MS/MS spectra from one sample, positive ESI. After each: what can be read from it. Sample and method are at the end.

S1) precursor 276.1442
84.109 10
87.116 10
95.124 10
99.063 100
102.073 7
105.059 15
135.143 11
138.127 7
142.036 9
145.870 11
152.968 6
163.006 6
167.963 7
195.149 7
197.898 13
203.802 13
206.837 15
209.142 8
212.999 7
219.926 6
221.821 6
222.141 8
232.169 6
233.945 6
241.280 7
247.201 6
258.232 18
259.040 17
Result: Formula: undetermined. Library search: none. RT 57.3 min.

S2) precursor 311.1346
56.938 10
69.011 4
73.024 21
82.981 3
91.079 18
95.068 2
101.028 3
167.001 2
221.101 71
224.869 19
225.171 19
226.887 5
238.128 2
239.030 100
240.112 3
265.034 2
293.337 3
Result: Likely siloxane background ion. This scan alone may not settle the call. RT 57.3 min.

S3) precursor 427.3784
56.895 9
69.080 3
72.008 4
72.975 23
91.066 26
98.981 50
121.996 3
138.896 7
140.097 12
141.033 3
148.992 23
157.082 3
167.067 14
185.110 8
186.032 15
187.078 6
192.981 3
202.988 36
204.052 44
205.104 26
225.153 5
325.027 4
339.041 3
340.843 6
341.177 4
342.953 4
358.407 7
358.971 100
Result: Composition C26H51O4+; not identified further. This scan alone may not settle the call. Some main peaks are unassigned, so the spectrum may be mixed. RT 57.3 min.

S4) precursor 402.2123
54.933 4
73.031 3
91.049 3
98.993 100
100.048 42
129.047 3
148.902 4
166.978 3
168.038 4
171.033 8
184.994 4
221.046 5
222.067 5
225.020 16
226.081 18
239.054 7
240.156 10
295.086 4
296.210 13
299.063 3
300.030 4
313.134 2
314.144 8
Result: Likely siloxane background ion. This scan alone may not settle the call. RT 57.3 min.

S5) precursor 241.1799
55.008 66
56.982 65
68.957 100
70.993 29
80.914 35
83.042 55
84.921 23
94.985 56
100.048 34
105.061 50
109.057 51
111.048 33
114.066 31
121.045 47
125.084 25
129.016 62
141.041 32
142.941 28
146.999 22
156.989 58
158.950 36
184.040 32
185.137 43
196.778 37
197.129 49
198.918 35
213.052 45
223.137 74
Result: Formula: undetermined. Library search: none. RT 57.3 min.

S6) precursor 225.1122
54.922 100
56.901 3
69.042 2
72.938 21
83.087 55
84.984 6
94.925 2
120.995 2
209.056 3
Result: Composition C12H17O4+; not identified further. This scan alone may not settle the call. Some main peaks are unassigned, so the spectrum may be mixed. RT 57.3 min.

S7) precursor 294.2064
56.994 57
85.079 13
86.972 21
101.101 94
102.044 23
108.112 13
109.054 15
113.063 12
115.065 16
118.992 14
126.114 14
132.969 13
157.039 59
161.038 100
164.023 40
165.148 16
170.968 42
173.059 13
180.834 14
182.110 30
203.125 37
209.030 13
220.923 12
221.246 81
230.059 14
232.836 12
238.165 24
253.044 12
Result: Best ion formula, uncertain: C17H28NO3+. Some main peaks are unassigned, so the spectrum may be mixed. RT 57.3 min.

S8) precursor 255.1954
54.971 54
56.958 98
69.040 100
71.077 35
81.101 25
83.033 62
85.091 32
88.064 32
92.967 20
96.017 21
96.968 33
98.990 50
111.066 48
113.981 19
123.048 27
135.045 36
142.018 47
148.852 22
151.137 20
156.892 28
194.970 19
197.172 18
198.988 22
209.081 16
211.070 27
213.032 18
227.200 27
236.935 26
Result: Best ion formula, uncertain: C15H27O3+. Some main peaks are unassigned, so the spectrum may be mixed. RT 57.3 min.

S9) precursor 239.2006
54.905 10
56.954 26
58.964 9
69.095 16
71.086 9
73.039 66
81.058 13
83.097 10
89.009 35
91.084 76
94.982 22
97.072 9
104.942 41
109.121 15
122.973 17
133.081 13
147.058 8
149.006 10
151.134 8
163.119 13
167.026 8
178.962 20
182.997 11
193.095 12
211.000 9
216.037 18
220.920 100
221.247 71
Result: Best ion formula, uncertain: C15H27O2+. Some main peaks are unassigned, so the spectrum may be mixed. RT 57.3 min.

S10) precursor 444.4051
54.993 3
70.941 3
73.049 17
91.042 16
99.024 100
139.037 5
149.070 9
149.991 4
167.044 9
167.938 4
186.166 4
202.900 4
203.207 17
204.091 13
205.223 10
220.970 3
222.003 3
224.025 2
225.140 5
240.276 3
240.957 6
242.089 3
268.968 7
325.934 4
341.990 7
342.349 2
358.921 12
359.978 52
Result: Best ion formula, uncertain: C26H54NO4+. RT 57.3 min.

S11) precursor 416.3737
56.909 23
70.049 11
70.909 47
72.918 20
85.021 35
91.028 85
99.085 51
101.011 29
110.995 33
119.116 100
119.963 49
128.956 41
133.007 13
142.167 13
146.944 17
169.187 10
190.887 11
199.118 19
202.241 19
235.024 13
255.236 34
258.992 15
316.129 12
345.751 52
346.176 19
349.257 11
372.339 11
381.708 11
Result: Best ion formula, uncertain: C24H50NO4+. Some main peaks are unassigned, so the spectrum may be mixed. RT 57.3 min.

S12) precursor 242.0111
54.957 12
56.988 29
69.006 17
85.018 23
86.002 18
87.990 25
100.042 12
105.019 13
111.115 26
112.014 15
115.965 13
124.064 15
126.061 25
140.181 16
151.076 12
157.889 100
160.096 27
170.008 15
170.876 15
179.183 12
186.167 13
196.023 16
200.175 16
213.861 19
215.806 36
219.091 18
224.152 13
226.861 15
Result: Formula: undetermined. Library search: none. RT 57.3 min.

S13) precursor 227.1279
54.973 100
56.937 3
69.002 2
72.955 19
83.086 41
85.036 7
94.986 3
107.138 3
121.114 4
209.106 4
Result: Composition C12H19O4+; not identified further. This scan alone may not settle the call. Some main peaks are unassigned, so the spectrum may be mixed. RT 57.3 min.

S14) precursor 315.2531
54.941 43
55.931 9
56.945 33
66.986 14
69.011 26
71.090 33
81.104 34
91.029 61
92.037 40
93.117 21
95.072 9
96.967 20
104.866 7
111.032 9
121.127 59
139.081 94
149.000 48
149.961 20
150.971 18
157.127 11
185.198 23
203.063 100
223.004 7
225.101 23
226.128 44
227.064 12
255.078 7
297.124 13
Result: Best ion formula, uncertain: C18H35O4+. Some main peaks are unassigned, so the spectrum may be mixed. RT 57.3 min.

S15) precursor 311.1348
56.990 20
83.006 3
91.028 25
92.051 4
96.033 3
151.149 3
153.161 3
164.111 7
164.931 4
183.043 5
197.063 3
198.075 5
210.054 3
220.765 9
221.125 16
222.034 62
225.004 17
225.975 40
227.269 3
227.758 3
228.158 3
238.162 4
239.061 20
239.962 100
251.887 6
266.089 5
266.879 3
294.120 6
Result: Likely siloxane background ion. This scan alone may not settle the call. RT 57.3 min.

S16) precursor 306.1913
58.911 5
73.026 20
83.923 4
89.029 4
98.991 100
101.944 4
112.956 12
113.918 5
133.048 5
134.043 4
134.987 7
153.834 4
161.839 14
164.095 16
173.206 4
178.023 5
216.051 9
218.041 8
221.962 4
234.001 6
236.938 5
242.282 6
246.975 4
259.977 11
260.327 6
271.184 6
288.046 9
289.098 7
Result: Best ion formula, uncertain: C14H28NO6+. This scan alone may not settle the call. Some main peaks are unassigned, so the spectrum may be mixed. RT 57.3 min.

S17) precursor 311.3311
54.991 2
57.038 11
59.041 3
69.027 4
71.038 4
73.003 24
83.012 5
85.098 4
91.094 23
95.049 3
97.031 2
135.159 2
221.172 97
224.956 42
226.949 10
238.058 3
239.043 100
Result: Likely siloxane background ion. This scan alone may not settle the call. RT 57.3 min.

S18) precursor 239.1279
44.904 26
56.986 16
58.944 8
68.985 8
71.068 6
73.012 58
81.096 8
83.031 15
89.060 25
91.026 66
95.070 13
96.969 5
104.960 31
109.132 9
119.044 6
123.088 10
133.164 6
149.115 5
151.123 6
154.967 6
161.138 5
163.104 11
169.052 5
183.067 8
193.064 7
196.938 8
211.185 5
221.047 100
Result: Formula: undetermined. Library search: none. RT 57.3 min.

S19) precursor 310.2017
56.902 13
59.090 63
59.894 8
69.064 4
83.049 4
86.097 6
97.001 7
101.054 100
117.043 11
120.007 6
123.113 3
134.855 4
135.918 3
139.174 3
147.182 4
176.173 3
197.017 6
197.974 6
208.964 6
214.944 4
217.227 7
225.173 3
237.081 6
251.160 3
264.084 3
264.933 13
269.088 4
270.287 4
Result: Composition C17H28NO4+; not identified further. This scan alone may not settle the call. Some main peaks are unassigned, so the spectrum may be mixed. RT 57.3 min.

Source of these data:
Organism: Homo sapiens
Mass spectrometer: Orbitrap Eclipse
Preparation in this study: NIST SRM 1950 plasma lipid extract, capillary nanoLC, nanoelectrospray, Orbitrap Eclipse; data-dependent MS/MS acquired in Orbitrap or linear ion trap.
Method: MS/MS in quadrupole linear ion trap
Material: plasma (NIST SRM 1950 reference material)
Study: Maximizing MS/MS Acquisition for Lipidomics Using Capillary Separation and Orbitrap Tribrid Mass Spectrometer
Tags: lipidomics, nanoLC, tribrid instrument
